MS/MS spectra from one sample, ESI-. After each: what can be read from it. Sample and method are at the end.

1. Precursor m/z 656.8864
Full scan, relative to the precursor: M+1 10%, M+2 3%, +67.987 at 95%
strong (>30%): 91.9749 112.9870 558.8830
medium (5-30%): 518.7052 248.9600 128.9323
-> Reads as inorganic or metal-containing ion. Retention 1912 s. Energy setting: 27.5.

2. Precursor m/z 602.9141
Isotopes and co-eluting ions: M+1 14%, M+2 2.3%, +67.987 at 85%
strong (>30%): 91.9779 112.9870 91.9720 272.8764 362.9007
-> Reads as inorganic or metal-containing ion. Retention 1914 s. Energy setting: 27.5.

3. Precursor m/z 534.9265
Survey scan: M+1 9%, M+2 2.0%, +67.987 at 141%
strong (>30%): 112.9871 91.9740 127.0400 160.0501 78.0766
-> Reads as inorganic or metal-containing ion. A better scan would help confirm this. Retention 1917 s. Energy setting: 27.5.

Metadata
Organism or sample type: Mus musculus
Mass spectrometer: Thermo Q Exactive Orbitrap
This injection: medium: high-fat diet; treatment: vehicle; material: blood plasma; diet: HFD; chromatography: Reversed phase; Thermo Acclaim C30 (150 x 2.1mm,3um); sample source: Plasma
Data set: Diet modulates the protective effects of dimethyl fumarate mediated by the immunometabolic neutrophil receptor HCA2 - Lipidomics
